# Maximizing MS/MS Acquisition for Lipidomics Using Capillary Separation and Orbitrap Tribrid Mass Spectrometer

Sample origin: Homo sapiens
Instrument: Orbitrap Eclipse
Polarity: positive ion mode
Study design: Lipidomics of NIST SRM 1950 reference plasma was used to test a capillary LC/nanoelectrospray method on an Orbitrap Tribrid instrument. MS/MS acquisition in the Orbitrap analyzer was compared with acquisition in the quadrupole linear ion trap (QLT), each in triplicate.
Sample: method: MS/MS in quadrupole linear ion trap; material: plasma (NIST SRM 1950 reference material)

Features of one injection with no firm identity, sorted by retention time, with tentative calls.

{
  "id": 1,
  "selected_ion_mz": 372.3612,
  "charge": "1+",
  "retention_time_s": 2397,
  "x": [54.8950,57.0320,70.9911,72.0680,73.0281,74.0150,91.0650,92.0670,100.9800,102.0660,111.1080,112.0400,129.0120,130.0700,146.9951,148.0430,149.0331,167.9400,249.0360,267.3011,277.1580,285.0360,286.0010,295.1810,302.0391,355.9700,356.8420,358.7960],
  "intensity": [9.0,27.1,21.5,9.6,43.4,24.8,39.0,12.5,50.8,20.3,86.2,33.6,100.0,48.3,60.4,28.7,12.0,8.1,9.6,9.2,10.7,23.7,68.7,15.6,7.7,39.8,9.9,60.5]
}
No confident match or formula.

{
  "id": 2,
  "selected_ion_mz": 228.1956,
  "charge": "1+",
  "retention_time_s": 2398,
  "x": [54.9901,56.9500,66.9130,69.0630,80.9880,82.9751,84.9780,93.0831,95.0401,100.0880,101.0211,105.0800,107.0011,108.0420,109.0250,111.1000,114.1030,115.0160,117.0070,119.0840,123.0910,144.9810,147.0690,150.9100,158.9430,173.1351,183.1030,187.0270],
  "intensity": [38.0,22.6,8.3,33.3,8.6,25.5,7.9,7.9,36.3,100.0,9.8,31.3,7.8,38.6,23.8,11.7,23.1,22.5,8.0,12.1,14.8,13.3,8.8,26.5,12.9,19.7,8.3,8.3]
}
Ion formula probably C13H26NO2+. Some main peaks are unassigned, so the spectrum may be mixed.

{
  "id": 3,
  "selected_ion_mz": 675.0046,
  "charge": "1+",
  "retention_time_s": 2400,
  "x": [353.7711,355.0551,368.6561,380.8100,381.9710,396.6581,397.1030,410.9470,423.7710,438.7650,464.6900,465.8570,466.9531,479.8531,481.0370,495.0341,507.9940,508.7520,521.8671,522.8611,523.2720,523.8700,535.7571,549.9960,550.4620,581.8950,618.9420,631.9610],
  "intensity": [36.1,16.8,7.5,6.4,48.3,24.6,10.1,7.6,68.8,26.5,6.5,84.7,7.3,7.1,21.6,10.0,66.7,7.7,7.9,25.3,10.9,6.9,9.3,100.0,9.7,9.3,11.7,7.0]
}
Likely inorganic or metal-containing ion. Confidence 0.65.

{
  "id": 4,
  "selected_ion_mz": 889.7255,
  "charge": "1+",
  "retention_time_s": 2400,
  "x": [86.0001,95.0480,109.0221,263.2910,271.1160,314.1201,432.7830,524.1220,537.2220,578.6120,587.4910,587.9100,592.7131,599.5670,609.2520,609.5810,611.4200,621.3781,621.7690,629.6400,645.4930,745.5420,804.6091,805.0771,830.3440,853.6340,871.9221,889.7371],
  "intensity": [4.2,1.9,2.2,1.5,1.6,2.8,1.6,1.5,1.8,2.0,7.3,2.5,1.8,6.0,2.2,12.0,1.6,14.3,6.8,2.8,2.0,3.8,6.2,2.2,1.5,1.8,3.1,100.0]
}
The ion is C56H98NaO6+. This ion alone may not settle the call.

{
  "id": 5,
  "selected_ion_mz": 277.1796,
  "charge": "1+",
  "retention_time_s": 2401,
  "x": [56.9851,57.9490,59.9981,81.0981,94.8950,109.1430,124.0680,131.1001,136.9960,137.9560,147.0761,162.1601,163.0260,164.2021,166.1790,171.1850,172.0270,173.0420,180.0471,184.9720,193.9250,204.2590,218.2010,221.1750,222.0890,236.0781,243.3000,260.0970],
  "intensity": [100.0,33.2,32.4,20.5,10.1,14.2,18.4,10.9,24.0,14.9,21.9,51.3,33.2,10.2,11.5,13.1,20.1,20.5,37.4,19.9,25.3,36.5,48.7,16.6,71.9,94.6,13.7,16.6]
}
Ion formula probably C17H25O3+. This ion alone may not settle the call. Some main peaks are unassigned, so the spectrum may be mixed.

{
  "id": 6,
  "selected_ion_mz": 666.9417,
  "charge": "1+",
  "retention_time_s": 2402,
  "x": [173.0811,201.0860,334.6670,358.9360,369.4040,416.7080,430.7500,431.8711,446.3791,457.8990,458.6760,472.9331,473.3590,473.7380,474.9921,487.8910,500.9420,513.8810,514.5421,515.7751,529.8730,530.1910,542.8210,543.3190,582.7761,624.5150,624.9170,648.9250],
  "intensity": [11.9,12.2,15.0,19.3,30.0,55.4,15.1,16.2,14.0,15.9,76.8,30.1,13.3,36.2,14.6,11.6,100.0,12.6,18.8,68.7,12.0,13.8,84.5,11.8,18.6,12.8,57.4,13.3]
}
Likely inorganic or metal-containing ion. Confidence 0.65.

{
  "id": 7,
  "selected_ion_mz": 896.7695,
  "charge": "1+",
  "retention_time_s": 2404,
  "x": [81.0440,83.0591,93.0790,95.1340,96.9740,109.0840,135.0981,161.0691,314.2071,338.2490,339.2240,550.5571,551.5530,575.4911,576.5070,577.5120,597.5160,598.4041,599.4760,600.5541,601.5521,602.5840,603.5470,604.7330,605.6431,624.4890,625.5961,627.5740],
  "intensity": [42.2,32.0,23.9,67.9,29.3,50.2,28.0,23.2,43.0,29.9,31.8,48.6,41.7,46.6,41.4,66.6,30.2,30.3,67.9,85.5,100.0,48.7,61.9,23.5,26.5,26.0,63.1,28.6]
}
The ion is C57H102NO6+.

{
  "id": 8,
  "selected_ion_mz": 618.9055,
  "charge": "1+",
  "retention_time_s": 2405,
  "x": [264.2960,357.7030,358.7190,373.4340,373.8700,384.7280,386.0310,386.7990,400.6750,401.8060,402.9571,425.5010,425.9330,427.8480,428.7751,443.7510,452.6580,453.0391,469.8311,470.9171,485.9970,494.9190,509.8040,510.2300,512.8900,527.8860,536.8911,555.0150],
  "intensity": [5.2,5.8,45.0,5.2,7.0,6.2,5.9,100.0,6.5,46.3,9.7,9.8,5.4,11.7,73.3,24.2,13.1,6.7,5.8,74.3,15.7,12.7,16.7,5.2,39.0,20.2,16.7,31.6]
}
Likely inorganic or metal-containing ion. Confidence 0.65.
